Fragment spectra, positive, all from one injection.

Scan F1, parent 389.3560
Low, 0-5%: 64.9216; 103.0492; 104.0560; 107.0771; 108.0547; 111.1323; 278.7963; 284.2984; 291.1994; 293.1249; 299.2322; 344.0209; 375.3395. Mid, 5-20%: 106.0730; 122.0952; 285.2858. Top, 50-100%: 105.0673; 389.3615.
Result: Tentative composition C26H46NO+. What was isolated is the M+1 isotope of that ion. Retention time: 34.8 min.

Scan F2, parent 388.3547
Low, 0-5%: 106.0748; 122.0931. Mid, 5-20%: 103.0531 [C8H7+]. Top, 50-100%: 105.0684 [C8H9+]; 388.3576 [C26H46NO+ precursor].
Result: Tentative composition C26H46NO+. Estimated probability 0.79. Retention time: 34.8 min.

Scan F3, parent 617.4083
Low, 0-5%: 130.0364; 276.0993 [C18H14NO2+]; 361.2097; 373.1331; 383.2447 [C27H31N2+]; 385.3627; 388.2238 [C26H30NO2+]; 415.2384; 416.2218; 472.2549; 485.2476; 489.2529 [C33H33N2O2+ (loss of C9H20)]; 505.2880 [C34H37N2O2+ (loss of C8H16)]; 601.3951; 615.4434. Mid, 5-20%: 262.0878 [C17H12NO2+]; 374.2105 [C25H28NO2+]. Top, 50-100%: 617.4078 [C42H53N2O2+ precursor].
Result: Tentative composition C42H53N2O2+. Estimated probability 0.58. Retention time: 34.9 min.
Ranked candidates for C42H52N2O2 [M+H]+: 3,3-bis(2-methyl-1-octylindol-3-yl)-2-benzofuran-1-one, CCCCCCCCn1c(C)c(C2(c3c(C)n(CCCCCCCC)c4ccccc34)OC(=O)c3ccccc32)c2ccccc21, p=48%; something else, p=52%

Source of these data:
Species: Bacteria (unidentified marine isolate)
MS platform: micrOTOF-Q II
Insecticidal activity class: C
Material: bacterial culture extract
Method: C18 reverse phase, ESI positive, micrOTOF-Q II
Medium: A1 liquid medium
Extract: ethyl acetate
Study: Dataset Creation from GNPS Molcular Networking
